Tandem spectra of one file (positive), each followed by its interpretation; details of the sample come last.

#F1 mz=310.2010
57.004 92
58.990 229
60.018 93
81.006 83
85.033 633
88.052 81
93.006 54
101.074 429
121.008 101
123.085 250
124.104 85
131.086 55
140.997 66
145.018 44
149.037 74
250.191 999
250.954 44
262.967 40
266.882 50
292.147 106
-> Ion formula probably C17H28NO4+. Some main peaks are unassigned, so the spectrum may be mixed. Retention time: 587 s.

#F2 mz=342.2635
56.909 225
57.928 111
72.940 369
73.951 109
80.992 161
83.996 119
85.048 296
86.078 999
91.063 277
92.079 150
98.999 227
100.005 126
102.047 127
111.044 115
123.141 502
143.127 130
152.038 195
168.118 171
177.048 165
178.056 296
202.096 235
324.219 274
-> Ion formula C19H36NO4+; adduct and structure open. A better scan would help confirm this. Some main peaks are unassigned, so the spectrum may be mixed. Retention time: 587 s.

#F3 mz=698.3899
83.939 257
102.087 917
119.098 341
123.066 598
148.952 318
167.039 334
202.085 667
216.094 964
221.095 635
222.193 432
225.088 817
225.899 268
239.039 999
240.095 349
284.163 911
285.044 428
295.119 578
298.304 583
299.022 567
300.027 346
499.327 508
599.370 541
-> Likely siloxane background ion. A better scan would help confirm this. Confidence 0.93. Retention time: 587 s.

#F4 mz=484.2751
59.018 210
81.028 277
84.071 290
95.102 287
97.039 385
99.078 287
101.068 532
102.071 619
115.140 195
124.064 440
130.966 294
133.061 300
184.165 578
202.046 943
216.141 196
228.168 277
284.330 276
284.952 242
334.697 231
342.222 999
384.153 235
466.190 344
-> No confident match or formula. Retention time: 587 s.

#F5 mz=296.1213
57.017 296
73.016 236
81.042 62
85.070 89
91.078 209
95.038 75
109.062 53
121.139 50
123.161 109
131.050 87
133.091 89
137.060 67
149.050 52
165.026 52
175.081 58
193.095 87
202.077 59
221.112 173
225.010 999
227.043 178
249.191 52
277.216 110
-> Ion formula C17H18N3S+; adduct and structure open. A better scan would help confirm this. Some main peaks are unassigned, so the spectrum may be mixed. Retention time: 587 s.

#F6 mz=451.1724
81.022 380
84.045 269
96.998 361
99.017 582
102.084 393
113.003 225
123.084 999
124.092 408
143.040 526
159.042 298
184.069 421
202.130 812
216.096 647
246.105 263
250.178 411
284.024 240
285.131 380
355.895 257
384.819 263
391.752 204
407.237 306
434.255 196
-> Ion formula probably C24H28NaO7+. Another ion of the same compound would help confirm this. Some main peaks are unassigned, so the spectrum may be mixed. Retention time: 587 s.

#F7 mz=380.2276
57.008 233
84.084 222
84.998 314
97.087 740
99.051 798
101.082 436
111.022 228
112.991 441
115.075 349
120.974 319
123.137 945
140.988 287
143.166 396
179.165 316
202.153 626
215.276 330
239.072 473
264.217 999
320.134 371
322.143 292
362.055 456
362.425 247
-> No annotation. Retention time: 587 s.

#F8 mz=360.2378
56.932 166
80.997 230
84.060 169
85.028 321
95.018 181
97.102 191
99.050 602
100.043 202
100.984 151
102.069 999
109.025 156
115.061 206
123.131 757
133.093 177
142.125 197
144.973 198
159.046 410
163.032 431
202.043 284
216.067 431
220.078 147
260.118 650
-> No annotation. Retention time: 587 s.

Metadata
Sample origin: Homo sapiens
Acquired on: Orbitrap Eclipse
Study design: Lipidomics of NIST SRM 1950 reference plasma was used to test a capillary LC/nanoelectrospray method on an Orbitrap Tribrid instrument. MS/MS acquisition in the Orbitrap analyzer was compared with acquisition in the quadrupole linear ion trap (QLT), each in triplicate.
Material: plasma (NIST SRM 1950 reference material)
Method: MS/MS in quadrupole linear ion trap
Study: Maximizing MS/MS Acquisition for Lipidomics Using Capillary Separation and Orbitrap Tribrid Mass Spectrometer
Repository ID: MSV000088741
